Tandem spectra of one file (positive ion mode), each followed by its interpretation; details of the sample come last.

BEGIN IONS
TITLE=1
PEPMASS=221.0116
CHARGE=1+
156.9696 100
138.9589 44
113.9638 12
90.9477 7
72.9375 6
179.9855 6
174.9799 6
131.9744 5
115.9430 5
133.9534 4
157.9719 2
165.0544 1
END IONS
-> Reads as inorganic or metal-containing ion. Elutes at 2.5 min.

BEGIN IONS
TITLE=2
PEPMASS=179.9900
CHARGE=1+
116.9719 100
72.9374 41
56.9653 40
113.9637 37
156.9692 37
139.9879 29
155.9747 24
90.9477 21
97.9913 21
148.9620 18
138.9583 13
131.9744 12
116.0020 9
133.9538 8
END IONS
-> Reads as inorganic or metal-containing ion. Elutes at 2.2 min.

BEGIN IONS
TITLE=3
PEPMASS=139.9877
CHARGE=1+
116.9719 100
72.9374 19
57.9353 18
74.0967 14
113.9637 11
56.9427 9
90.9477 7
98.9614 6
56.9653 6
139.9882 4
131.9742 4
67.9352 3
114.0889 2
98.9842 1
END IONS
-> Reads as inorganic or metal-containing ion. Elutes at 2.2 min.

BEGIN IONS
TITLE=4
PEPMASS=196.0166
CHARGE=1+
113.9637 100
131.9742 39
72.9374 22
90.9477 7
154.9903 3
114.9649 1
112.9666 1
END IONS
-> Reads as inorganic or metal-containing ion. Elutes at 2.3 min.

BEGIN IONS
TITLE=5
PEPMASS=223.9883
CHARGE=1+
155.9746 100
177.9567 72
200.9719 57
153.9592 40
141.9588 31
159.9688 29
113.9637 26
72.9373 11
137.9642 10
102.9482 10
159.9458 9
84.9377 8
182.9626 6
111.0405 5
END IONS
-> Reads as inorganic or metal-containing ion. Elutes at 2.3 min.

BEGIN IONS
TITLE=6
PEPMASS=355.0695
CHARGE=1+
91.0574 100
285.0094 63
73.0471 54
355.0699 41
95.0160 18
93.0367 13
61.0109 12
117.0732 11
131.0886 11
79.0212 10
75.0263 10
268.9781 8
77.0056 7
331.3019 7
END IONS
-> Reads as siloxane background ion. Elutes at 2.6 min.

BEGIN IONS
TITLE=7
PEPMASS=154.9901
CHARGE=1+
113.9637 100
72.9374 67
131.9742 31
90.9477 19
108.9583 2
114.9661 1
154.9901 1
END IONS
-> Reads as inorganic or metal-containing ion. Elutes at 2.3 min.

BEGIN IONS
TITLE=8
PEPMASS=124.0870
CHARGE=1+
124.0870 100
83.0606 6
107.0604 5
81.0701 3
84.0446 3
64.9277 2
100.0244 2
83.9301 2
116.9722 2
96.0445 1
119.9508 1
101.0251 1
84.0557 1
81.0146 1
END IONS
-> Ion formula C6H10N3+; adduct and structure open. This scan alone may not settle the call. Elutes at 2.1 min.

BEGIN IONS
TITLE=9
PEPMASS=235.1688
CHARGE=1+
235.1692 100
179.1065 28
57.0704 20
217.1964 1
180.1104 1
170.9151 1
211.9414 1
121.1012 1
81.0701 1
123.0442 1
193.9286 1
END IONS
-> [M+H]+ of C15H22O2; a weak lead is 3,5-Ditert-butyl-4-hydroxybenzaldehyde, CC(C)(C)c1cc(C=O)cc(C(C)(C)C)c1O or something close to it. Elutes at 2.5 min.
Peak formulas, by exact mass: 235.1692: C15H23O2+ precursor; 179.1065: C11H15O2+ loss of C4H8; 57.0704: C4H9+ loss of C11H14O2
Possible structures for C15H22O2 [M+H]+ (probability): 0.44 3,5-Ditert-butyl-4-hydroxybenzaldehyde, CC(C)(C)c1cc(C=O)cc(C(C)(C)C)c1O; 0.06 3,5-Di-tert-butylsalicylaldehyde, CC(C)(C)c1cc(C=O)c(O)c(C(C)(C)C)c1; 0.50 something else

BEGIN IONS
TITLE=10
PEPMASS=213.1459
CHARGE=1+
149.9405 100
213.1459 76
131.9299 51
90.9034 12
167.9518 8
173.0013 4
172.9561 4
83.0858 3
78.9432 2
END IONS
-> Reads as inorganic or metal-containing ion. Elutes at 2.2 min.

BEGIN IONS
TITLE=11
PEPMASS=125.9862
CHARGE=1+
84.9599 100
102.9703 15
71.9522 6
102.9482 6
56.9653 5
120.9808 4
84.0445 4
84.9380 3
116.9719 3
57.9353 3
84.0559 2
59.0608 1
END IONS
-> Reads as inorganic or metal-containing ion. Elutes at 2.1 min.

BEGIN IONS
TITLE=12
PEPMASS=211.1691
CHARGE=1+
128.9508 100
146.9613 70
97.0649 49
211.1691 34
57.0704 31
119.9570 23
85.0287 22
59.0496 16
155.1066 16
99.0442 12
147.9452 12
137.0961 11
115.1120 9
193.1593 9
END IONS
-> Likely formula C13H22O2 ([M+H]+, ion C13H23O2+). Some main peaks are unassigned, so the spectrum may be mixed. Elutes at 2.5 min.

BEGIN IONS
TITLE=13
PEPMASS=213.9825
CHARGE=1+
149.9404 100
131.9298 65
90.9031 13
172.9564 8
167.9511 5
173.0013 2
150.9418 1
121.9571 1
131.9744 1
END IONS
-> Reads as inorganic or metal-containing ion. Elutes at 2.5 min.

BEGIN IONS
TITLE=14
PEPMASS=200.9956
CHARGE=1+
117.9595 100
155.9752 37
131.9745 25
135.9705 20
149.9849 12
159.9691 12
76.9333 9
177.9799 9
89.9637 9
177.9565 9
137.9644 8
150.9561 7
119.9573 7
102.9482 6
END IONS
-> Reads as inorganic or metal-containing ion. Elutes at 2.4 min.

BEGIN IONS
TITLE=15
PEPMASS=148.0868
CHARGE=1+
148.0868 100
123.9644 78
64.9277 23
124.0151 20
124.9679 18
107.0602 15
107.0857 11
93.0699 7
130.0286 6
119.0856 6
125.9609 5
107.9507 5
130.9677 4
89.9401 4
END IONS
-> Best ion formula, uncertain: C8H10N3+. This spectrum alone may not be enough to confirm it. Some main peaks are unassigned, so the spectrum may be mixed. Elutes at 2.2 min.

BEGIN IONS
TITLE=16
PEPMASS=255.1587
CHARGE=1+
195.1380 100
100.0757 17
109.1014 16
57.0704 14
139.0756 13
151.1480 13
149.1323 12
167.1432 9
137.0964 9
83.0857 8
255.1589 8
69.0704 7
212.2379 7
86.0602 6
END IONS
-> Likely formula C14H22O4 ([M+H]+, ion C14H23O4+). Elutes at 2.3 min.
Peak formulas, by exact mass: 255.1589: C14H23O4+ precursor; 195.1380: C12H19O2+ loss of C2H4O2; 167.1432: C11H19O+ loss of C3H4O3; 151.1480: C11H19+ loss of C3H4O4; 149.1323: C11H17+ loss of C3H6O4; 139.0756: C8H11O2+ loss of C6H12O2; 137.0964: C9H13O+ loss of C5H10O3; 109.1014: C8H13+ loss of C6H10O4; 83.0857: C6H11+ loss of C8H12O4; 69.0704: C5H9+ loss of C9H14O4; 57.0704: C4H9+ loss of C10H14O4

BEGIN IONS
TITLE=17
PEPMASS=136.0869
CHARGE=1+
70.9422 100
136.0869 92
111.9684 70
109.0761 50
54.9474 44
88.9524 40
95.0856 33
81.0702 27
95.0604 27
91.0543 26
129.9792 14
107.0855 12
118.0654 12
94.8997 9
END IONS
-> Ion formula C7H10N3+; adduct and structure open. This scan alone may not settle the call. Elutes at 2.4 min.

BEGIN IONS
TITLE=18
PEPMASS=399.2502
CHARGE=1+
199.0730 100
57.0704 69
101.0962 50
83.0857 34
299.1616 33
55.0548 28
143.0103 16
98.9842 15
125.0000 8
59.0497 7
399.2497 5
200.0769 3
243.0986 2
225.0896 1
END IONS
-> [M+H]+ of C18H39O7P, probably Tri(butoxyethyl)phosphate, CCCCOCCOP(=O)(OCCOCCCC)OCCOCCCC. Likely class: Organic phosphoric acids and derivatives. Elutes at 2.6 min.
Peak formulas, by exact mass: 399.2497: C18H40O7P+ precursor; 299.1616: C12H28O6P+ loss of C6H12O; 199.0730: C6H16O5P+; 143.0103: C2H8O5P+; 125.0000: C2H6O4P+; 101.0962: C6H13O+; 98.9842: H4O4P+; 83.0857: C6H11+; 59.0497: C3H7O+; 57.0704: C4H9+; 55.0548: C4H7+
Possible structures for C18H39O7P [M+H]+ (probability): 0.78 Tri(butoxyethyl)phosphate, CCCCOCCOP(=O)(OCCOCCCC)OCCOCCCC; 0.22 something else

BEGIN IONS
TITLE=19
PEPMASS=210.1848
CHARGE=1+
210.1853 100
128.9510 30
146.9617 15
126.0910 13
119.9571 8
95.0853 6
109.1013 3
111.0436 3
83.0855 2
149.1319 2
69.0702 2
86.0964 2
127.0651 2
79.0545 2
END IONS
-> Reads as inorganic or metal-containing ion. This scan alone may not settle the call. Elutes at 2.3 min.

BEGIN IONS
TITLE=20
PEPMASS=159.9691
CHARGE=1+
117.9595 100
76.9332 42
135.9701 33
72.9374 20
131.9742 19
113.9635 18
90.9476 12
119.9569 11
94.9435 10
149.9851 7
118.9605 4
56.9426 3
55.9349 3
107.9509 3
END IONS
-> Reads as inorganic or metal-containing ion. Elutes at 2.1 min.

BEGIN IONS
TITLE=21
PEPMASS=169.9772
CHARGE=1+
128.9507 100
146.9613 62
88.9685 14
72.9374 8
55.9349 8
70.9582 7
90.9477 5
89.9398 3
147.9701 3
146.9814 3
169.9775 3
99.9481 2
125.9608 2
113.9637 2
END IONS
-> Reads as inorganic or metal-containing ion. Elutes at 2.3 min.

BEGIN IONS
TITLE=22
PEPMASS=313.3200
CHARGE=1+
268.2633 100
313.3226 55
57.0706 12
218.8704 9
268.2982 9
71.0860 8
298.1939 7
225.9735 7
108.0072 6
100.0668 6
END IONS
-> Best ion formula, uncertain: C19H41N2O+. Elutes at 2.5 min.
Peak formulas, by exact mass: 313.3226: C19H41N2O+ precursor; 268.2982: C18H38N+ loss of CH3NO; 268.2633: C17H34NO+ loss of C2H7N; 71.0860: C5H11+; 57.0706: C4H9+

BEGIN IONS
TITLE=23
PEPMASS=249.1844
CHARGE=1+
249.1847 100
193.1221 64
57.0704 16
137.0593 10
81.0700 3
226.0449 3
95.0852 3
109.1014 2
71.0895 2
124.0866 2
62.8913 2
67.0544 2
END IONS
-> [M+H]+ of C16H24O2; probably 3',5'-Bis(tert-butyl)-4'-hydroxyacetophenone, CC(=O)c1cc(C(C)(C)C)c(O)c(C(C)(C)C)c1 or a near isomer. Elutes at 2.5 min.
Peak formulas, by exact mass: 249.1847: C16H25O2+ precursor; 193.1221: C12H17O2+ loss of C4H8; 137.0593: C8H9O2+ loss of C8H16; 95.0852: C7H11+ loss of C9H14O2; 81.0700: C6H9+ loss of C10H16O2; 57.0704: C4H9+ loss of C12H16O2
Possible structures for C16H24O2 [M+H]+ (probability): 0.43 3',5'-Bis(tert-butyl)-4'-hydroxyacetophenone, CC(=O)c1cc(C(C)(C)C)c(O)c(C(C)(C)C)c1; 0.03 1-(3,5-ditert-butyl-2-hydroxyphenyl)ethanone, CC(=O)c1cc(C(C)(C)C)cc(C(C)(C)C)c1O; 0.03 7-tert-butyl-2,2,8-trimethyl-3,4-dihydrochromen-6-ol, Cc1c2c(cc(O)c1C(C)(C)C)CCC(C)(C)O2; 0.51 something else

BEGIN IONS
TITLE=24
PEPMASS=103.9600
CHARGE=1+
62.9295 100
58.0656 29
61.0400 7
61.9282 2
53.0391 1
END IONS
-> Reads as inorganic or metal-containing ion. This scan alone may not settle the call. Elutes at 2.4 min.

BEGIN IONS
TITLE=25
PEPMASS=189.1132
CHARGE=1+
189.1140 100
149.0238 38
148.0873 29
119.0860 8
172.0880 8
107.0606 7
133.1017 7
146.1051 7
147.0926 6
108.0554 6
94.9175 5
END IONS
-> Ion formula C10H13N4+; adduct and structure open. Elutes at 2.4 min.

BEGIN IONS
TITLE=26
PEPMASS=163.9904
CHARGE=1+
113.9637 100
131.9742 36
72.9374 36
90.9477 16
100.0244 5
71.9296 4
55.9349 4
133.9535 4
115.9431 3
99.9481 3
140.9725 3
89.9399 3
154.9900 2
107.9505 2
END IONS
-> Reads as inorganic or metal-containing ion. Elutes at 2.3 min.

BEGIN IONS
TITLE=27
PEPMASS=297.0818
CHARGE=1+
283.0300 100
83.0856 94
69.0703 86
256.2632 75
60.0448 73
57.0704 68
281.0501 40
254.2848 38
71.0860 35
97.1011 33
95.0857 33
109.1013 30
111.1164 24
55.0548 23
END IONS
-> Reads as metal adduct ion. This scan alone may not settle the call. Elutes at 2.6 min.

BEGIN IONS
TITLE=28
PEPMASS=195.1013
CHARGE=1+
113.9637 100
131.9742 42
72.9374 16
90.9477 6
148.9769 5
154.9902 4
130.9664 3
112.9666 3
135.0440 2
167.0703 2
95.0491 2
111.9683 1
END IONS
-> Best ion formula, uncertain: C11H15O3+. Some main peaks are unassigned, so the spectrum may be mixed. Elutes at 2.5 min.

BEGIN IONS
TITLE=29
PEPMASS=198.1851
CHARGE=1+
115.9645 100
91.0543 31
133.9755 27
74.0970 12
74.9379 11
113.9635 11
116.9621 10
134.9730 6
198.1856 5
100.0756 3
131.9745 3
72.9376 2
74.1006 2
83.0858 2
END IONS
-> Best ion formula, uncertain: C12H24NO+. This scan alone may not settle the call. Some main peaks are unassigned, so the spectrum may be mixed. Elutes at 2.2 min.

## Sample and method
MS platform: Q Exactive
Run type: blank
Method: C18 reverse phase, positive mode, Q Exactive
Study: ONR Primary - Stool
Tags: sleep, GNPS, ONR, Stool, Metabolomics
Repository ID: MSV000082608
